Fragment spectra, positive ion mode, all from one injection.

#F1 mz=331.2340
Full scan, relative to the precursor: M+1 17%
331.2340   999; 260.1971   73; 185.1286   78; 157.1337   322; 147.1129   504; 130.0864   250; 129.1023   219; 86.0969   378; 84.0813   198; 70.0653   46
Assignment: Tentatively alanylisoleucyllysine, CCC(C)C(NC(=O)C(C)N)C(=O)NC(CCCCN)C(=O)O or a related isomer (C15H30N4O4, [M+H]+). Likely class: Polypeptides. Confidence 0.51. Retention time: 8.3 min. CE 30.
Peak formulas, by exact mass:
  70.0653 C4H8N+
  84.0813 C5H10N+
  86.0969 C5H12N+
  129.1023 C6H13N2O+
  130.0864 C6H12NO2+
  147.1129 C6H15N2O2+ loss of C9H16N2O2
  157.1337 C8H17N2O+ loss of C7H14N2O3
  185.1286 C9H17N2O2+ loss of C6H14N2O2
  260.1971 C12H26N3O3+ loss of C3H5NO
  331.2340 C15H31N4O4+ precursor
Ranked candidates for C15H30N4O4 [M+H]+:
  8% alanylisoleucyllysine, CCC(C)C(NC(=O)C(C)N)C(=O)NC(CCCCN)C(=O)O
  6% alanylleucyllysine, CC(C)CC(NC(=O)C(C)N)C(=O)NC(CCCCN)C(=O)O
  86% not listed

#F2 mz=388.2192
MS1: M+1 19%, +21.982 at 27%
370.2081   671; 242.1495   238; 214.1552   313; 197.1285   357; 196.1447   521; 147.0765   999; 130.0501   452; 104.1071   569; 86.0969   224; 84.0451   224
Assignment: Tentatively Gln-Leu-Gln, CC(C)CC(NC(=O)C(N)CCC(N)=O)C(=O)NC(CCC(N)=O)C(=O)O or a related isomer (C16H29N5O6, [M+H]+). Likely class: Polypeptides. Confidence 0.52. Retention time: 7.6 min. CE 30.
Peak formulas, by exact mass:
  84.0451 C4H6NO+
  86.0969 C5H12N+
  104.1071 C5H14NO+
  130.0501 C5H8NO3+
  147.0765 C5H11N2O3+
  196.1447 C10H18N3O+ loss of C6H12N2O5
  197.1285 C10H17N2O2+ loss of C6H13N3O4
  214.1552 C10H20N3O2+ loss of C6H10N2O4
  242.1495 C11H20N3O3+ loss of C5H10N2O3
  370.2081 C16H28N5O5+ loss of H2O
Ranked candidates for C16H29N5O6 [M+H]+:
  43% Gln-Leu-Gln, CC(C)CC(NC(=O)C(N)CCC(N)=O)C(=O)NC(CCC(N)=O)C(=O)O
  6% Gln-Ile-Gln, CCC(C)C(NC(=O)C(N)CCC(N)=O)C(=O)NC(CCC(N)=O)C(=O)O
  51% not listed

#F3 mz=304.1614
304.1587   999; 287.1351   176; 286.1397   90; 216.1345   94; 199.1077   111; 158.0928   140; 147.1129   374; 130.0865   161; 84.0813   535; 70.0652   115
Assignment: Mass differences fit NH3 to 287.1351. Formula candidates: C11H22N5O5+ (score 0.94, explains 95%). Top candidate: [M+H]+ of C11H21N5O5. If C11H22N5O5+: assigned ions: 287.1351 C11H19N4O5+, 216.1345 C9H18N3O3+, 199.1077 C9H15N2O3+, 158.0928 C6H12N3O2+, 147.1129 C6H15N2O2+, 130.0865 C6H12NO2+, 84.0813 C5H10N+, 70.0652 C4H8N+. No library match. The spectrum may be mixed. Retention time: 8.8 min. CE 30.

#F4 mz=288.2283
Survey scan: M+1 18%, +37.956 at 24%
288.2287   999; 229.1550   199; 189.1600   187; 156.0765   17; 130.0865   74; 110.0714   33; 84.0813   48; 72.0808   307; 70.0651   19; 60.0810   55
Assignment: Best ion formula, uncertain: C14H30N3O3+. Confidence 0.58. Retention time: 8.5 min. CE 30.
Peak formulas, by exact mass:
  60.0810 C3H10N+
  70.0651 C4H8N+
  72.0808 C4H10N+
  84.0813 C5H10N+
  110.0714 C5H8N3+ loss of C9H22O3
  130.0865 C6H12NO2+ loss of C8H18N2O
  156.0765 C6H10N3O2+ loss of C8H20O
  189.1600 C9H21N2O2+ loss of C5H9NO
  229.1550 C11H21N2O3+ loss of C3H9N
  288.2287 C14H30N3O3+ precursor

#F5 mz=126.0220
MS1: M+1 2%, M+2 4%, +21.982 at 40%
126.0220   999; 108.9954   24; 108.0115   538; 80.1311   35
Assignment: [M+H]+ of C2H7NO3S; probably Taurine, NCCS(=O)(=O)O or a near isomer. Likely class: Organic sulfonic acids and derivatives. Confidence 0.83. Retention time: 6.2 min. CE 30.
Peak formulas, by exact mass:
  108.0115 C2H6NO2S+ loss of H2O
  108.9954 C2H5O3S+ loss of NH3
  126.0220 C2H8NO3S+ precursor
Ranked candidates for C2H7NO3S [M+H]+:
  47% Taurine, NCCS(=O)(=O)O
  53% not listed

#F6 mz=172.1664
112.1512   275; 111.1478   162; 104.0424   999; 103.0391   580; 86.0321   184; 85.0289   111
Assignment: No formula scored well. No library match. The spectrum may be mixed. Retention time: 5.7 min. CE 30.

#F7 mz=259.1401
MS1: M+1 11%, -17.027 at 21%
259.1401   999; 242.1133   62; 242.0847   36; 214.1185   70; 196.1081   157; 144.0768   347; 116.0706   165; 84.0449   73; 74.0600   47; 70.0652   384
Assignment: [M+H]+ of C10H18N4O4; best candidate, uncertain: NC(CCCN=C1NC(=O)C(CCO)N1)C(=O)O. Likely class: Carboxylic acids and derivatives. Confidence 0.51. Retention time: 8.9 min. CE 30.
Peak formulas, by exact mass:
  70.0652 C4H8N+ loss of C6H11N3O4
  74.0600 C3H8NO+ loss of C7H11N3O3
  84.0449 C4H6NO+ loss of C6H13N3O3
  116.0706 C5H10NO2+ loss of C5H9N3O2
  144.0768 C5H10N3O2+ loss of C5H9NO2
  196.1081 C9H14N3O2+ loss of CH5NO2
  214.1185 C9H16N3O3+ loss of CH3NO
  242.1133 C10H16N3O4+ loss of NH3
  259.1401 C10H19N4O4+ precursor
Ranked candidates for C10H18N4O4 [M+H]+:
  51% NC(CCCN=C1NC(=O)C(CCO)N1)C(=O)O
  11% CC1(CO)NC(=NCCCC(N)C(=O)O)NC1=O
  38% not listed

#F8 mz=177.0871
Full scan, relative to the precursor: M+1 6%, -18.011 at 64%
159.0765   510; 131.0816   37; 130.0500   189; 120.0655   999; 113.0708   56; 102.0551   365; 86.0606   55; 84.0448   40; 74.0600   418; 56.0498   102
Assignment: [M+H]+ of C6H12N2O4; probably Glycyl-dl-threonine, CC(O)C(NC(=O)CN)C(=O)O or a near isomer. Likely class: Carboxylic acids and derivatives. Confidence 0.75. Retention time: 8.3 min. CE 30.
Peak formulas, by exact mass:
  56.0498 C3H6N+ loss of C3H7NO4
  74.0600 C3H8NO+ loss of C3H5NO3
  86.0606 C4H8NO+ loss of C2H5NO3
  102.0551 C4H8NO2+ loss of C2H5NO2
  113.0708 C5H9N2O+ loss of CH2O2 + H2O
  120.0655 C4H10NO3+ loss of C2H3NO
  130.0500 C5H8NO3+ loss of CH5NO
  159.0765 C6H11N2O3+ loss of H2O
Ranked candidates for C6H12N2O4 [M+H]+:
  75% Glycyl-dl-threonine, CC(O)C(NC(=O)CN)C(=O)O
  25% not listed

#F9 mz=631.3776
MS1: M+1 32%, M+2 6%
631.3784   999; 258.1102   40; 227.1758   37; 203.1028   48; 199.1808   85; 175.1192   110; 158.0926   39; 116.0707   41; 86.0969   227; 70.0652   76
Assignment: C27H51N8O9+; most likely C27H50N8O9 as [M+H]+. No structure assigned. Likely class: Polypeptides. Confidence 0.85. Retention time: 7.9 min. CE 30.
Peak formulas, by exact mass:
  70.0652 C4H8N+
  86.0969 C5H12N+
  116.0707 C5H10NO2+
  158.0926 C6H12N3O2+
  175.1192 C6H15N4O2+
  199.1808 C11H23N2O+
  203.1028 C8H15N2O4+
  227.1758 C12H23N2O2+
  258.1102 C11H12N7O+
  631.3784 C27H51N8O9+ precursor

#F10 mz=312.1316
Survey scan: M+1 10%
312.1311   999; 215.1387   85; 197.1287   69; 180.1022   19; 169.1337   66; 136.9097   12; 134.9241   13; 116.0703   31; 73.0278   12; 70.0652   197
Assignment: C12H23KN3O4+; most likely C12H23N3O4 as [M+K]+. No structure assigned. This ion alone may not settle the call. Confidence 0.80. Retention time: 5.6 min. CE 30.
Peak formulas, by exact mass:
  70.0652 C4H8N+
  73.0278 C3H5O2+
  116.0703 C5H10NO2+ loss of C7H13KN2O2
  169.1337 C9H17N2O+ loss of C3H6KNO3
  180.1022 C10H14NO2+ loss of C2H9KN2O2
  197.1287 C10H17N2O2+ loss of C2H6KNO2
  215.1387 C10H19N2O3+ loss of C2H4KNO
  312.1311 C12H23KN3O4+ precursor

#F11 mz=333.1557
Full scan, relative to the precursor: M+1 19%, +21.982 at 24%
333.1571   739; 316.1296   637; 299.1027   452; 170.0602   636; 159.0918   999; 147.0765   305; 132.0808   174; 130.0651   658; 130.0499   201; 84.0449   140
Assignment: Tentatively tryptophylglutamine, NC(=O)CCC(NC(=O)C(N)Cc1c[nH]c2ccccc12)C(=O)O or a related isomer (C16H20N4O4, [M+H]+). Likely class: Carboxylic acids and derivatives. Confidence 0.63. Retention time: 6.7 min. CE 30.
Peak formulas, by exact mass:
  84.0449 C4H6NO+
  130.0499 C5H8NO3+
  130.0651 C9H8N+
  132.0808 C9H10N+
  147.0765 C5H11N2O3+ loss of C11H10N2O
  159.0918 C10H11N2+ loss of C6H10N2O4
  170.0602 C11H8NO+ loss of C5H13N3O3
  316.1296 C16H18N3O4+ loss of NH3
  333.1571 C16H21N4O4+ precursor
Ranked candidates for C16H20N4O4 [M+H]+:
  63% tryptophylglutamine, NC(=O)CCC(NC(=O)C(N)Cc1c[nH]c2ccccc12)C(=O)O
  37% not listed

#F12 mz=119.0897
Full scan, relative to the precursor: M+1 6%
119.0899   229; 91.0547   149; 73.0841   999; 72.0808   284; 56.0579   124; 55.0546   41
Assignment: Mass differences fit CH2O2 to 73.0841. No formula scored well. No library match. Retention time: 6.1 min. CE 30.

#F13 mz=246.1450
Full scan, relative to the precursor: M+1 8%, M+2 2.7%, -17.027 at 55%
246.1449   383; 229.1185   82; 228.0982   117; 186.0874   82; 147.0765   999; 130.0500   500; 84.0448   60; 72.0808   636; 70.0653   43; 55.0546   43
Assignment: Tentatively H-Val-Gln-OH, CC(C)C(N)C(=O)NC(CCC(N)=O)C(=O)O or a related isomer (C10H19N3O4, [M+H]+). Likely class: Carboxylic acids and derivatives. Confidence 0.65. Retention time: 7.5 min. CE 30.
Peak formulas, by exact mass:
  55.0546 C4H7+ loss of C6H13N3O4
  70.0653 C4H8N+ loss of C6H12N2O4
  72.0808 C4H10N+ loss of C6H10N2O4
  84.0448 C4H6NO+ loss of C6H14N2O3
  130.0500 C5H8NO3+ loss of C5H12N2O
  147.0765 C5H11N2O3+ loss of C5H9NO
  186.0874 C7H12N3O3+ loss of C3H8O
  229.1185 C10H17N2O4+ loss of NH3
  246.1449 C10H20N3O4+ precursor
Ranked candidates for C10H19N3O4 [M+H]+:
  65% H-Val-Gln-OH, CC(C)C(N)C(=O)NC(CCC(N)=O)C(=O)O
  35% not listed

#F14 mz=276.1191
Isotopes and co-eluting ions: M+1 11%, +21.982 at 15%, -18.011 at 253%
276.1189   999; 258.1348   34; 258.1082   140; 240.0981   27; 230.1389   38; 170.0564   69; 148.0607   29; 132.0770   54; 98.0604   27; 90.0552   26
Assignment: Best ion formula, uncertain: C10H18N3O6+. Confidence 0.80. Retention time: 8.1 min. CE 30.
Peak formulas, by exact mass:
  90.0552 C3H8NO2+ loss of C7H10N2O4
  98.0604 C5H8NO+ loss of C5H10N2O5
  132.0770 C4H10N3O2+ loss of C6H8O4
  148.0607 C5H10NO4+ loss of C5H8N2O2
  170.0564 C6H8N3O3+ loss of C4H10O3
  240.0981 C10H14N3O4+ loss of 2 H2O
  258.1082 C10H16N3O5+ loss of H2O
  276.1189 C10H18N3O6+ precursor

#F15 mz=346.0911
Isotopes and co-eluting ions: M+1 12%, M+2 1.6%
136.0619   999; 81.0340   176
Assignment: Tentatively COP(=O)(O)OC1CC(n2cnc3c(N)ncnc32)OC1CO or a related isomer (C11H16N5O6P, [M+H]+). Confidence 0.51. Retention time: 6.8 min. CE 30.
Peak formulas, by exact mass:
  81.0340 C5H5O+
  136.0619 C5H6N5+
Ranked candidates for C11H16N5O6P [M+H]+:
  41% COP(=O)(O)OC1CC(n2cnc3c(N)ncnc32)OC1CO
  6% COP(=O)(O)OCC1OC(n2cnc3c(N)ncnc32)CC1O
  53% not listed

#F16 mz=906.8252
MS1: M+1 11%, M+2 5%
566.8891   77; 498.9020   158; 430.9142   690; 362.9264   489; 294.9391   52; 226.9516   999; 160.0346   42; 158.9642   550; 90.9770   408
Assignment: Probably not a sample metabolite as such: salt cluster ion, C13H13O26Na14+. Confidence 0.90. Retention time: 6.2 min. CE 30.

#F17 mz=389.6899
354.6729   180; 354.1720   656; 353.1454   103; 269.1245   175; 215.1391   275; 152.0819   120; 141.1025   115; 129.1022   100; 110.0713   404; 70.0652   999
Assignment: Low-mass fragments fit 152.0819 C7H10N3O+, 141.1025 C7H13N2O+, 129.1022 C6H13N2O+, 110.0713 C5H8N3+, 70.0652 C4H8N+. No formula scored well. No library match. The spectrum may be mixed. Retention time: 9.0 min. CE 30.

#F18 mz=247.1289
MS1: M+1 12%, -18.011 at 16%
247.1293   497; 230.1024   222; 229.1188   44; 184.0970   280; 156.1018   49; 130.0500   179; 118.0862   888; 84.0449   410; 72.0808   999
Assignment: Likely gamma-glutamylvaline, CC(C)C(NC(=O)CCC(N)C(=O)O)C(=O)O (C10H18N2O5, [M+H]+). Likely class: Carboxylic acids and derivatives. Confidence 0.71. Retention time: 7.4 min. CE 30.
Peak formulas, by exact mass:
  72.0808 C4H10N+ valine immonium
  84.0449 C4H6NO+ loss of C6H13NO4
  118.0862 C5H12NO2+ (piece *NC(C(=O)O)C(C)C)
  130.0500 C5H8NO3+ (piece *C(=O)CCC(N)C(=O)O)
  156.1018 C8H14NO2+ loss of C2H5NO3
  184.0970 C9H14NO3+ loss of CH5NO2
  229.1188 C10H17N2O4+ loss of H2O
  230.1024 C10H16NO5+ loss of NH3
  247.1293 C10H19N2O5+ precursor
Ranked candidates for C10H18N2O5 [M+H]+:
  71% gamma-glutamylvaline, CC(C)C(NC(=O)CCC(N)C(=O)O)C(=O)O
  4% 2-amino-5-[[(1S)-1-carboxybutyl]amino]-5-oxopentanoic acid, CCCC(NC(=O)CCC(N)C(=O)O)C(=O)O
  25% not listed

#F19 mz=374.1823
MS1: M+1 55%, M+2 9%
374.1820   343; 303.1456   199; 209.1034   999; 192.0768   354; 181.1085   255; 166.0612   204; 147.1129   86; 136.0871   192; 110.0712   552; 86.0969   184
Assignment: Low-mass fragments fit 147.1129 C6H15N2O2+, 136.0871 C7H10N3+, 110.0712 C5H8N3+, 86.0969 C5H12N+. No formula scored well. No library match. Retention time: 7.7 min. CE 30.

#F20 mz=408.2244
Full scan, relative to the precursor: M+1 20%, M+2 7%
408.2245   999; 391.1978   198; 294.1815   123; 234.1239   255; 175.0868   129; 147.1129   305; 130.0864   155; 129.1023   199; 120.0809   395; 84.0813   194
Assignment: Tentatively asparagylphenylalanyllysine, NCCCCC(NC(=O)C(Cc1ccccc1)NC(=O)C(N)CC(N)=O)C(=O)O or a related isomer (C19H29N5O5, [M+H]+). Likely class: Polypeptides. Confidence 0.64. Retention time: 8.6 min. CE 30.
Peak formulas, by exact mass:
  84.0813 C5H10N+
  120.0809 C8H10N+
  129.1023 C6H13N2O+
  130.0864 C6H12NO2+
  147.1129 C6H15N2O2+
  175.0868 C10H11N2O+
  234.1239 C12H16N3O2+ loss of C7H14N2O3
  294.1815 C15H24N3O3+ loss of C4H6N2O2
  391.1978 C19H27N4O5+ loss of NH3
  408.2245 C19H30N5O5+ precursor
Ranked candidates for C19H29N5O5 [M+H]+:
  64% asparagylphenylalanyllysine, NCCCCC(NC(=O)C(Cc1ccccc1)NC(=O)C(N)CC(N)=O)C(=O)O
  36% not listed

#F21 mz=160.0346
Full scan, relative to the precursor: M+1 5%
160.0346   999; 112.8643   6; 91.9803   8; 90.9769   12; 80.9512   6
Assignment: Reads as inorganic or metal-containing ion. Confidence 0.65. Retention time: 6.2 min. CE 30.

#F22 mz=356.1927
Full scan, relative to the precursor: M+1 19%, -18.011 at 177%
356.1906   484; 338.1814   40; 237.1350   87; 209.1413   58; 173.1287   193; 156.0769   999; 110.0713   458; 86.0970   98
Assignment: Tentatively CC(C)CC(NC(=O)C(N)CO)C(=O)NC(Cc1cnc[nH]1)C(=O)O or a related isomer (C15H25N5O5, [M+H]+). Confidence 0.51. Retention time: 8.7 min. CE 30.
Peak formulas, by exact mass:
  86.0970 C5H12N+
  110.0713 C5H8N3+
  156.0769 C6H10N3O2+
  173.1287 C8H17N2O2+ loss of C7H9N3O3
  237.1350 C11H17N4O2+ loss of C4H9NO3
  356.1906 C15H26N5O5+ precursor

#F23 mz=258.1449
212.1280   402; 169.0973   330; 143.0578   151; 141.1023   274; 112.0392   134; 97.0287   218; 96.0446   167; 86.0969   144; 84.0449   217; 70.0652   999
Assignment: Formula candidates: C11H20N3O4+ (score 0.85, explains 90%). Top candidate: [M+H]+ of C11H19N3O4. If C11H20N3O4+: assigned ions: 169.0973 C8H13N2O2+, 141.1023 C7H13N2O+, 112.0392 C5H6NO2+, 97.0287 C5H5O2+, 96.0446 C5H6NO+, 86.0969 C5H12N+, 84.0449 C4H6NO+, 70.0652 C4H8N+. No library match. The spectrum may be mixed. Retention time: 6.8 min. CE 30.

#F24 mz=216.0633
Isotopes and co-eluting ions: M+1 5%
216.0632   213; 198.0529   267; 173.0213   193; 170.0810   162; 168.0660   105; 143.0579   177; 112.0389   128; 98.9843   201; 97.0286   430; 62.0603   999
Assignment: Likely glycerol-3-phosphoethanolamine, NCCOP(=O)(O)OCC(O)CO (C5H14NO6P, [M+H]+). Confidence 0.83. Retention time: 8.2 min. CE 30.
Peak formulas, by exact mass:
  62.0603 C2H8NO+ loss of C3H7O5P
  97.0286 C5H5O2+ loss of H10NO4P
  98.9843 H4O4P+ loss of C5H11NO2
  112.0389 C5H6NO2+ loss of H9O4P
  173.0213 C3H10O6P+ loss of C2H5N
  198.0529 C5H13NO5P+ loss of H2O
  216.0632 C5H15NO6P+ precursor
Ranked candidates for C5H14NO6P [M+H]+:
  83% glycerol-3-phosphoethanolamine, NCCOP(=O)(O)OCC(O)CO
  17% not listed

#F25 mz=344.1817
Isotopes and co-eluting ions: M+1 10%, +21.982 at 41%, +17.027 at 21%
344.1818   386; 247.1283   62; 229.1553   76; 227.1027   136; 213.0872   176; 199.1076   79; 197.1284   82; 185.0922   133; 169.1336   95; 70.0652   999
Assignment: [M+H]+ of C15H25N3O6; probably Pro-Glu-Val, CC(C)C(NC(=O)C(CCC(=O)O)NC(=O)C1CCCN1)C(=O)O or a near isomer. Confidence 0.73. Retention time: 6.6 min. CE 30.
Peak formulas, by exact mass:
  70.0652 C4H8N+
  169.1336 C9H17N2O+ loss of C6H9NO5
  185.0922 C8H13N2O3+ loss of C7H13NO3
  197.1284 C10H17N2O2+ loss of C5H9NO4
  199.1076 C9H15N2O3+ loss of C6H11NO3
  213.0872 C9H13N2O4+ loss of C6H13NO2
  227.1027 C10H15N2O4+ loss of C5H11NO2
  229.1553 C11H21N2O3+ loss of C4H5NO3
  247.1283 C10H19N2O5+ loss of C5H7NO
  344.1818 C15H26N3O6+ precursor
Ranked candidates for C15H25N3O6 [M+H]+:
  73% Pro-Glu-Val, CC(C)C(NC(=O)C(CCC(=O)O)NC(=O)C1CCCN1)C(=O)O
  27% not listed

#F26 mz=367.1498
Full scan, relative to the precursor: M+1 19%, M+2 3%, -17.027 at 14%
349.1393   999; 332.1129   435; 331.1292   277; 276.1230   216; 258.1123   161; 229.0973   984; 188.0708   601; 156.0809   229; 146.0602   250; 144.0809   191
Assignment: [M+H]+ of C17H22N2O7; probably 1-beta-D-Glucopyranosyl-L-tryptophan, NC(Cc1cn(C2OC(CO)C(O)C(O)C2O)c2ccccc12)C(=O)O or a near isomer. Confidence 0.86. Retention time: 6.1 min. CE 30.
Peak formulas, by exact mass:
  144.0809 C10H10N+
  146.0602 C9H8NO+
  156.0809 C11H10N+
  188.0708 C11H10NO2+ loss of C6H13NO5
  229.0973 C13H13N2O2+ loss of C4H10O5
  258.1123 C15H16NO3+ loss of C2H7NO4
  276.1230 C15H18NO4+ loss of C2H5NO3
  331.1292 C17H19N2O5+ loss of 2 H2O
  332.1129 C17H18NO6+ loss of H2O + NH3
  349.1393 C17H21N2O6+ loss of H2O
Ranked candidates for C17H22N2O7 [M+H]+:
  30% Tryptophan 2-C-mannoside, NC(Cc1c(C2OC(CO)C(O)C(O)C2O)[nH]c2ccccc12)C(=O)O
  22% 1-beta-D-Glucopyranosyl-L-tryptophan, NC(Cc1cn(C2OC(CO)C(O)C(O)C2O)c2ccccc12)C(=O)O
  3% O=C(O)C1Cc2c([nH]c3ccccc23)C(C(O)C(O)C(O)C(O)CO)N1
  45% not listed

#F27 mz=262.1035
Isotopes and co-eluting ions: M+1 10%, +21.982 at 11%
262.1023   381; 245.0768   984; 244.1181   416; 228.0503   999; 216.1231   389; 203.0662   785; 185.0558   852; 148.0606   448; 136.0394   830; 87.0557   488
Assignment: Ion formula C9H16N3O6+; adduct and structure open. Likely class: Carboxylic acids and derivatives. Confidence 1.00. Retention time: 8.7 min. CE 30.
Peak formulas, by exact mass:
  87.0557 C3H7N2O+ loss of C6H9NO5
  136.0394 C7H6NO2+ loss of C2H10N2O4
  148.0606 C5H10NO4+ loss of C4H6N2O2
  185.0558 C7H9N2O4+ loss of C2H7NO2
  203.0662 C7H11N2O5+ loss of C2H5NO
  245.0768 C9H13N2O6+ loss of NH3
  262.1023 C9H16N3O6+ precursor

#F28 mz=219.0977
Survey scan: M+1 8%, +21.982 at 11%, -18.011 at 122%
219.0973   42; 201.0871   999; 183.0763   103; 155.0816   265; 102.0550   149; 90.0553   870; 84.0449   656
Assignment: Tentatively r-glutamyl alanine, CC(NC(=O)C(N)CCC(=O)O)C(=O)O or a related isomer (C8H14N2O5, [M+H]+). Likely class: Carboxylic acids and derivatives. Confidence 0.68. Retention time: 7.8 min. CE 30.
Peak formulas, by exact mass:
  84.0449 C4H6NO+ loss of C4H9NO4
  90.0553 C3H8NO2+ loss of C5H7NO3
  102.0550 C4H8NO2+ loss of C4H7NO3
  155.0816 C7H11N2O2+ loss of CH2O2 + H2O
  183.0763 C8H11N2O3+ loss of 2 H2O
  201.0871 C8H13N2O4+ loss of H2O
  219.0973 C8H15N2O5+ precursor
Ranked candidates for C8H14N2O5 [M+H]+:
  68% r-glutamyl alanine, CC(NC(=O)C(N)CCC(=O)O)C(=O)O
  4% Alanine glutamate, CC(N)C(=O)NC(CCC(=O)O)C(=O)O
  28% not listed

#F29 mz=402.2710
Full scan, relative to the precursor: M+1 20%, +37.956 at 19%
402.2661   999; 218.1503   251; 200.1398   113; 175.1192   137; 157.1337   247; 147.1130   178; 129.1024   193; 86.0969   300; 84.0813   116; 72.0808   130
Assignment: Formula candidates: C18H36N5O5+ (score 0.63, explains 94%). Top candidate: [M+H]+ of C18H35N5O5. If C18H36N5O5+: peaks explained: 218.1503 C9H20N3O3+, 200.1398 C9H18N3O2+, 175.1192 C6H15N4O2+, 157.1337 C8H17N2O+, 147.1130 C6H15N2O2+, 129.1024 C6H13N2O+, 86.0969 C5H12N+, 84.0813 C5H10N+, 72.0808 C4H10N+. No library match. Retention time: 8.7 min. CE 30.

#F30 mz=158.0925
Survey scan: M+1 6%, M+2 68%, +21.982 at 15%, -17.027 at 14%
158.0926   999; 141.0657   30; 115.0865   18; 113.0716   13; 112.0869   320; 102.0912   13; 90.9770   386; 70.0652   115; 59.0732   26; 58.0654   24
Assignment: Ion formula C6H12N3O2+; adduct and structure open. Confidence 0.99. Retention time: 6.1 min. CE 30.
Peak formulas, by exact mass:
  58.0654 C3H8N+ loss of C3H4N2O2
  70.0652 C4H8N+ loss of C2H4N2O2
  112.0869 C5H10N3+ loss of CH2O2
  115.0865 C5H11N2O+ loss of HNCO
  141.0657 C6H9N2O2+ loss of NH3
  158.0926 C6H12N3O2+ precursor

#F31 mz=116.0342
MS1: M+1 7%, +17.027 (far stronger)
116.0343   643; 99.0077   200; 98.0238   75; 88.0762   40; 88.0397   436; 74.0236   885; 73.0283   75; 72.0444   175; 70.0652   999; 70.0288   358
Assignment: Ion formula C4H6NO3+; adduct and structure open. Likely class: Carboxylic acids and derivatives. Confidence 1.00. Retention time: 8.0 min. CE 30.
Peak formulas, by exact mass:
  70.0288 C3H4NO+ loss of CH2O2
  72.0444 C3H6NO+ loss of CO2
  73.0283 C3H5O2+ loss of HNCO
  74.0236 C2H4NO2+ loss of C2H2O
  88.0397 C3H6NO2+ loss of CO
  98.0238 C4H4NO2+ loss of H2O
  99.0077 C4H3O3+ loss of NH3
  116.0343 C4H6NO3+ precursor
Ranked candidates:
  30% Aspartic acid, NC(CC(=O)O)C(=O)O as [M+H-H2O]+
  8% 3-aminooxolane-2,5-dione, NC1CC(=O)OC1=O as [M+H]+
  62% not listed

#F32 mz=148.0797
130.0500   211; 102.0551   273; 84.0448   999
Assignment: Likely Glutamine, NC(=O)CCC(N)C(=O)O (C5H10N2O3, [M+H]+). Likely class: Carboxylic acids and derivatives. What was isolated is the M+1 isotope of that ion. Confidence 0.85. The spectrum may be mixed. Retention time: 7.8 min. CE 30.

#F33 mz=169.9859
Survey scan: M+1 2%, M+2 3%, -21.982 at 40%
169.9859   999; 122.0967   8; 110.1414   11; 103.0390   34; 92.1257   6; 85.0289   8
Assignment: No formula scored well. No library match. Retention time: 6.2 min. CE 30.

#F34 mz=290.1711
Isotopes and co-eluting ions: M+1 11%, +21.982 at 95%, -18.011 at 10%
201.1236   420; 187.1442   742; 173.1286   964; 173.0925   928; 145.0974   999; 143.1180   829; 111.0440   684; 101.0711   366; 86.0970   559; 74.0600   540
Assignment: C12H24N3O5+; most likely C12H23N3O5 as [M+H]+. No structure assigned. This scan alone may not settle the call. Confidence 0.93. Retention time: 6.6 min. CE 30.
Peak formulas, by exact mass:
  74.0600 C3H8NO+
  86.0970 C5H12N+
  101.0711 C4H9N2O+ loss of C8H15NO4
  111.0440 C6H7O2+ loss of C6H17N3O3
  143.1180 C7H15N2O+ loss of C5H9NO4
  145.0974 C6H13N2O2+ loss of C6H11NO3
  173.0925 C7H13N2O3+ loss of C5H11NO2
  173.1286 C8H17N2O2+ loss of C4H7NO3
  187.1442 C9H19N2O2+ loss of C3H5NO3
  201.1236 C9H17N2O3+ loss of C3H7NO2

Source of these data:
Instrument: Thermo Q Exactive HF hybrid Orbitrap
Run type: pooled QC
Sample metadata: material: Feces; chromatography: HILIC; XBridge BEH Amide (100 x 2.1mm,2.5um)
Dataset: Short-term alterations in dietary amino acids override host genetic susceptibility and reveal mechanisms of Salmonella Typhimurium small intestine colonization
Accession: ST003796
